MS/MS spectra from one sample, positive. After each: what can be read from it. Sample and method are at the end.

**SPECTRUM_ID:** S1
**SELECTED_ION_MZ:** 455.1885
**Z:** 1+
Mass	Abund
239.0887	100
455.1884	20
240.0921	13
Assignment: Tentative composition C20H32NaO10+. This ion alone may not settle the call. (p = 0.86). tR 150 s.
Peaks: 455.1884 precursor; 239.0887 C10H16NaO5+

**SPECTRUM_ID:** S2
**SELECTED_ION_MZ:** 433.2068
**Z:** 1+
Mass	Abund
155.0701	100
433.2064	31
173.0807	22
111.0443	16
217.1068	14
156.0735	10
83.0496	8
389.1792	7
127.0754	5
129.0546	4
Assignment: [M+H]+ of C20H32O10; best candidate, uncertain: 1,4,7,14,17,20-hexaoxacyclohexacosane-8,13,21,26-tetrone, O=C1CCCCC(=O)OCCOCCOC(=O)CCCCC(=O)OCCOCCO1. Class: Carboxylic acids and derivatives. (p = 0.67). tR 167 s.
Structure candidates for C20H32O10 [M+H]+, most likely first: 1,4,7,14,17,20-hexaoxacyclohexacosane-8,13,21,26-tetrone, O=C1CCCCC(=O)OCCOCCOC(=O)CCCCC(=O)OCCOCCO1: 67%; something else: 33%
Peaks: 433.2064 precursor; 389.1792 C18H29O9+ (C2H4O lost); 217.1068 C10H17O5+; 129.0546 C6H9O3+; 127.0754 C7H11O2+; 111.0443 C6H7O2+; 83.0496 C5H7O+

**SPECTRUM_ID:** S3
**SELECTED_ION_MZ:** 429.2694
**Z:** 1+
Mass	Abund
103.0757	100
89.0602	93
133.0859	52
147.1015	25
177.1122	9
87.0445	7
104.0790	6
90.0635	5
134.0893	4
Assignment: [M+H]+ of C19H40O10, probably nonaethylene glycol monomethyl ether, COCCOCCOCCOCCOCCOCCOCCOCCOCCO. (p = 0.76). tR 152 s.
Structure candidates for C19H40O10 [M+H]+, most likely first: nonaethylene glycol monomethyl ether, COCCOCCOCCOCCOCCOCCOCCOCCOCCO: 76%; something else: 24%
Peaks: 177.1122 C8H17O4+; 147.1015 C7H15O3+ from *CCOCCOCCOC; 103.0757 C5H11O2+ from *CCOCCOC; 89.0602 C4H9O2+; 87.0445 C4H7O2+

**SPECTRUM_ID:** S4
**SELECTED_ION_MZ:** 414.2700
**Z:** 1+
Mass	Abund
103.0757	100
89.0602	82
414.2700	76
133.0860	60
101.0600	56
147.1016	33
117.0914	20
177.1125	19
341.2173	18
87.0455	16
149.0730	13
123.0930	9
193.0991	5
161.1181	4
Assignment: Ion C18H40NO9+, likely [M+NH4]+ of C18H36O9; structure open. A better scan would help confirm this. (p = 0.77). tR 162 s.
Structure candidates for C18H36O9 [M+NH4]+, most likely first: CCOC(=O)CCOCCOCCOCCOCCOCCOCCOC: 13%; COCCOCCOCCOCCOCCOCCOCCOCCC=O: 3%; COCCOCCOCCOCCOCCOCCOCCOCC1CO1: 3%; something else: 81%
Peaks: 414.2700 precursor; 341.2173 C15H33O8+ (C3H7NO lost); 177.1125 C8H17O4+; 161.1181 C8H17O3+; 147.1016 C7H15O3+; 117.0914 C6H13O2+; 103.0757 C5H11O2+; 101.0600 C5H9O2+; 89.0602 C4H9O2+; 87.0455 C4H7O2+

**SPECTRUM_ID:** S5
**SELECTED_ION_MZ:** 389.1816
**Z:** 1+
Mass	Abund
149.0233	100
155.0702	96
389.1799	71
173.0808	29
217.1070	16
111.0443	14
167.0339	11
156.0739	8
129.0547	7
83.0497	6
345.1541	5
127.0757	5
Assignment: [M+H]+ of C18H28O9; best candidate, uncertain: 1,4,7,14,17-pentaoxacyclotricosane-8,13,18,23-tetrone, O=C1CCCCC(=O)OCCOC(=O)CCCCC(=O)OCCOCCO1. (p = 0.65). tR 151 s.
Structure candidates for C18H28O9 [M+H]+, most likely first: 1,4,7,14,17-pentaoxacyclotricosane-8,13,18,23-tetrone, O=C1CCCCC(=O)OCCOC(=O)CCCCC(=O)OCCOCCO1: 65%; something else: 35%
Peaks: 389.1799 precursor; 345.1541 C16H25O8+ (C2H4O lost); 217.1070 C10H17O5+; 167.0339 C8H7O4+; 149.0233 C8H5O3+; 129.0547 C6H9O3+; 127.0757 C7H11O2+; 111.0443 C6H7O2+; 83.0497 C5H7O+

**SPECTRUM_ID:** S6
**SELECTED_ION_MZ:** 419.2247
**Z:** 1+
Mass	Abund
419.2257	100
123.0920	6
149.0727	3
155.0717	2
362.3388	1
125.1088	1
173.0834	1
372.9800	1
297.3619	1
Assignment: The ion is C18H36NaO9+. This ion alone may not settle the call. tR 159 s.

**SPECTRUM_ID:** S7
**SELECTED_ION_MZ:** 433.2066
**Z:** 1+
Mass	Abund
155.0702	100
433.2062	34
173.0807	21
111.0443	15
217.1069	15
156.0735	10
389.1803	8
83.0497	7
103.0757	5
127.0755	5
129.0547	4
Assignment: [M+H]+ of C20H32O10; best candidate, uncertain: 1,4,7,14,17,20-hexaoxacyclohexacosane-8,13,21,26-tetrone, O=C1CCCCC(=O)OCCOCCOC(=O)CCCCC(=O)OCCOCCO1. Class: Carboxylic acids and derivatives. (p = 0.67). tR 162 s.
Structure candidates for C20H32O10 [M+H]+, most likely first: 1,4,7,14,17,20-hexaoxacyclohexacosane-8,13,21,26-tetrone, O=C1CCCCC(=O)OCCOCCOC(=O)CCCCC(=O)OCCOCCO1: 67%; something else: 33%
Peaks: 433.2062 precursor; 389.1803 C18H29O9+ (C2H4O lost); 217.1069 C10H17O5+; 129.0547 C6H9O3+; 127.0755 C7H11O2+; 111.0443 C6H7O2+; 103.0757 C5H11O2+; 83.0497 C5H7O+

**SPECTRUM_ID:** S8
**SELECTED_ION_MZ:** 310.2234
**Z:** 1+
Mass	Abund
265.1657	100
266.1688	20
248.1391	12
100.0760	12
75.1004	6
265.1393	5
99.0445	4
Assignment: Losses from the precursor: C2H7N to 265.1657. tR 161 s.

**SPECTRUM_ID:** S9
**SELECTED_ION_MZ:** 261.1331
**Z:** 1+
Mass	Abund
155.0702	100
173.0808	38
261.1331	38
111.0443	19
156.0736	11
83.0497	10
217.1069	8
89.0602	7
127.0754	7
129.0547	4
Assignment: Reads as magnesium adduct ion (MgC12H19N3O2+). (p = 0.65). tR 162 s.

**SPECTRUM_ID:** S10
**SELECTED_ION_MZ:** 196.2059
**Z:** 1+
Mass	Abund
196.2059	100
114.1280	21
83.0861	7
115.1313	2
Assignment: [M+H]+ of C13H25N, probably N,N-Dicyclohexylmethylamine, CN(C1CCCCC1)C1CCCCC1. Class: Organonitrogen compounds. (p = 0.88). tR 157 s.
Structure candidates for C13H25N [M+H]+, most likely first: N,N-Dicyclohexylmethylamine, CN(C1CCCCC1)C1CCCCC1: 88%; N-hept-6-enylcyclohexanamine, C=CCCCCCNC1CCCCC1: 5%; something else: 7%
Peaks: 196.2059 precursor; 114.1280 C7H16N+ from *N(C)C1CCCCC1; 83.0861 C6H11+ from *C1CCCCC1

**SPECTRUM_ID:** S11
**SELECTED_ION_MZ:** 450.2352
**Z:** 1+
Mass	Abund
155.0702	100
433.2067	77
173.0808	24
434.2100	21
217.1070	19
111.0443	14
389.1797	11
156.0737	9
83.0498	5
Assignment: [M+NH4]+ of C20H32O10, probably 1,4,7,14,17,20-hexaoxacyclohexacosane-8,13,21,26-tetrone, O=C1CCCCC(=O)OCCOCCOC(=O)CCCCC(=O)OCCOCCO1. Class: Carboxylic acids and derivatives. (p = 0.74). tR 165 s.
Structure candidates for C20H32O10 [M+NH4]+, most likely first: 1,4,7,14,17,20-hexaoxacyclohexacosane-8,13,21,26-tetrone, O=C1CCCCC(=O)OCCOCCOC(=O)CCCCC(=O)OCCOCCO1: 74%; something else: 26%
Peaks: 433.2067 C20H33O10+ (NH3 lost); 389.1797 C18H29O9+ (C2H7NO lost); 217.1070 C10H17O5+; 111.0443 C6H7O2+; 83.0498 C5H7O+

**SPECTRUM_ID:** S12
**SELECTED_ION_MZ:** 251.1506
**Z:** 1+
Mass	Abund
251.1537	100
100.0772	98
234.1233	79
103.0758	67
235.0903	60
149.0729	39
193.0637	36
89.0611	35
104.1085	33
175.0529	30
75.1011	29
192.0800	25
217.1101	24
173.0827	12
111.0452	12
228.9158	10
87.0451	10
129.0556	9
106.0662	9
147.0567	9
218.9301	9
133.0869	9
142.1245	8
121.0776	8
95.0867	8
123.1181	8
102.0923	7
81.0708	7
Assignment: Ion C12H19N4O2+, likely [M+H]+ of C12H18N4O2; structure open. A better scan would help confirm this. (p = 0.92). tR 159 s.
Peaks: 251.1537 precursor; 234.1233 C12H16N3O2+ (NH3 lost); 217.1101 C11H13N4O+ (CH6O lost); 149.0729 C8H9N2O+; 147.0567 C8H7N2O+; 142.1245 C8H16NO+; 123.1181 C9H15+; 121.0776 C7H9N2+; 111.0452 C6H7O2+; 106.0662 C7H8N+; 104.1085 C5H14NO+; 103.0758 C5H11O2+; 102.0923 C5H12NO+; 100.0772 C5H10NO+; 95.0867 C7H11+; 87.0451 C4H7O2+; 81.0708 C6H9+

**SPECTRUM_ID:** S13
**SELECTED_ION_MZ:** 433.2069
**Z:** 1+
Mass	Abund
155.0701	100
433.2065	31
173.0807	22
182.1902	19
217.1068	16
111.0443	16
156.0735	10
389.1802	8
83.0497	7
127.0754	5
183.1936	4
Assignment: [M+H]+ of C20H32O10; best candidate, uncertain: 1,4,7,14,17,20-hexaoxacyclohexacosane-8,13,21,26-tetrone, O=C1CCCCC(=O)OCCOCCOC(=O)CCCCC(=O)OCCOCCO1. Class: Carboxylic acids and derivatives. (p = 0.67). tR 151 s.
Structure candidates for C20H32O10 [M+H]+, most likely first: 1,4,7,14,17,20-hexaoxacyclohexacosane-8,13,21,26-tetrone, O=C1CCCCC(=O)OCCOCCOC(=O)CCCCC(=O)OCCOCCO1: 67%; something else: 33%
Peaks: 433.2065 precursor; 389.1802 C18H29O9+ (C2H4O lost); 217.1068 C10H17O5+; 127.0754 C7H11O2+; 111.0443 C6H7O2+; 83.0497 C5H7O+

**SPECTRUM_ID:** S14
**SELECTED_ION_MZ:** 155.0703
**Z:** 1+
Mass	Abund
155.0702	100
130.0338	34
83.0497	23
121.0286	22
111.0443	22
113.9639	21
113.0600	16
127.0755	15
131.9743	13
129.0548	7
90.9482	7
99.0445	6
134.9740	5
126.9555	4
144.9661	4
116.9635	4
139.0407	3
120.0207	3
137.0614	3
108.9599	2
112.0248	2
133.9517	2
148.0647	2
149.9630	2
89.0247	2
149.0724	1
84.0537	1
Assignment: The ion is C8H11O3+. Possibly formed in the source. (p = 0.98). tR 152 s.
Peaks: 139.0407 C7H7O3+ (CH4 lost); 137.0614 C8H9O2+ (H2O lost); 129.0548 C6H9O3+ (C2H2 lost); 127.0755 C7H11O2+ (CO lost); 121.0286 C7H5O2+ (CH6O lost); 113.0600 C6H9O2+ (C2H2O lost); 111.0443 C6H7O2+ (C2H4O lost); 99.0445 C5H7O2+ (C3H4O lost); 89.0247 C3H5O3+ (C5H6 lost); 83.0497 C5H7O+ (C3H4O2 lost)

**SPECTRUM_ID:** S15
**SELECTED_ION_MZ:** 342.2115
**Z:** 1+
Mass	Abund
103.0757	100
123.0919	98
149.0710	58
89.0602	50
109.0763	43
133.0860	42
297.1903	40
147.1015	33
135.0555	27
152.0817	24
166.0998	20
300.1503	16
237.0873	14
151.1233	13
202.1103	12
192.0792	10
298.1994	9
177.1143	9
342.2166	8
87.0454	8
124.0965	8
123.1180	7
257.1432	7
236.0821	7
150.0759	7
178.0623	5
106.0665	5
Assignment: Tentative composition C14H32NO8+. A better scan would help confirm this. tR 155 s.

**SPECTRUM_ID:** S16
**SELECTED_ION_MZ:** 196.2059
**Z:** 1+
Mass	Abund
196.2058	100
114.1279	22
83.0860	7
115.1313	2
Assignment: [M+H]+ of C13H25N, probably N,N-Dicyclohexylmethylamine, CN(C1CCCCC1)C1CCCCC1. (p = 0.88). tR 151 s.
Structure candidates for C13H25N [M+H]+, most likely first: N,N-Dicyclohexylmethylamine, CN(C1CCCCC1)C1CCCCC1: 88%; N-hept-6-enylcyclohexanamine, C=CCCCCCNC1CCCCC1: 5%; something else: 7%
Peaks: 196.2058 precursor; 114.1279 C7H16N+ from *N(C)C1CCCCC1; 83.0860 C6H11+ from *C1CCCCC1

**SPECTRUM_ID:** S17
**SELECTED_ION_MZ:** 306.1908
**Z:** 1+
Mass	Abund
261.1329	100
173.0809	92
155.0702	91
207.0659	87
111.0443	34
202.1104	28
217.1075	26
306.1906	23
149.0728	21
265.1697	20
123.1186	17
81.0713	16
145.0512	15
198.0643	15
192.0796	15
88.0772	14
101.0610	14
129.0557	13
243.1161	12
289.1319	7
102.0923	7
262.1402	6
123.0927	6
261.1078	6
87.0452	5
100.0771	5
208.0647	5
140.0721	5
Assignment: Losses from the precursor: C2H7N to 261.1329. Ranked ion formulas (unconfirmed): C14H28NO6+ (score 0.56, explains 67%). Assuming C14H28NO6+: main product ions: 261.1329 C12H21O6+, 217.1075 C10H17O5+, 145.0512 C6H9O4+, 129.0557 C6H9O3+, 123.1186 C9H15+, 111.0443 C6H7O2+, 101.0610 C5H9O2+, 87.0452 C4H7O2+, 81.0713 C6H9+. tR 160 s.

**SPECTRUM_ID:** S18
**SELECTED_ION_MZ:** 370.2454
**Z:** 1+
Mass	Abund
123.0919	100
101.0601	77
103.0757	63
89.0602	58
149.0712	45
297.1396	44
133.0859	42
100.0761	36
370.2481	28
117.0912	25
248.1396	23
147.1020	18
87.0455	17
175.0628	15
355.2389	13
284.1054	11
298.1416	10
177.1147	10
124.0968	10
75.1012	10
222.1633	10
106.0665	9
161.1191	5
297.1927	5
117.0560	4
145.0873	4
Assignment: The ion is C16H36NO8+. A better scan would help confirm this. (p = 0.96). tR 153 s.
Peaks: 370.2481 precursor; 297.1927 C13H29O7+ (C3H7NO lost); 161.1191 C8H17O3+; 147.1020 C7H15O3+; 145.0873 C7H13O3+; 117.0912 C6H13O2+; 117.0560 C5H9O3+; 103.0757 C5H11O2+; 101.0601 C5H9O2+; 89.0602 C4H9O2+; 87.0455 C4H7O2+

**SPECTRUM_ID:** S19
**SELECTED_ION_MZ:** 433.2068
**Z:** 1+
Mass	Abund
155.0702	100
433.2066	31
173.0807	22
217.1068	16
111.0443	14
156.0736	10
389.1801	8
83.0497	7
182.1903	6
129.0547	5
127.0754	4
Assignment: [M+H]+ of C20H32O10; best candidate, uncertain: 1,4,7,14,17,20-hexaoxacyclohexacosane-8,13,21,26-tetrone, O=C1CCCCC(=O)OCCOCCOC(=O)CCCCC(=O)OCCOCCO1. Class: Carboxylic acids and derivatives. (p = 0.67). tR 156 s.
Structure candidates for C20H32O10 [M+H]+, most likely first: 1,4,7,14,17,20-hexaoxacyclohexacosane-8,13,21,26-tetrone, O=C1CCCCC(=O)OCCOCCOC(=O)CCCCC(=O)OCCOCCO1: 67%; something else: 33%
Peaks: 433.2066 precursor; 389.1801 C18H29O9+ (C2H4O lost); 217.1068 C10H17O5+; 129.0547 C6H9O3+; 127.0754 C7H11O2+; 111.0443 C6H7O2+; 83.0497 C5H7O+

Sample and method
Sample origin: Homo sapiens
Instrument: Q Exactive
Preparation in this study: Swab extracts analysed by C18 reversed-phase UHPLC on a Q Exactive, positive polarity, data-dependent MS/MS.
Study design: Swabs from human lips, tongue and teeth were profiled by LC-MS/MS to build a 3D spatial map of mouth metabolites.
Method: C18 RP-UHPLC, Q Exactive, positive mode
Material: mouth swab
Project: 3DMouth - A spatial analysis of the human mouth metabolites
Keywords: Human, Swab, Mouth, Teeth
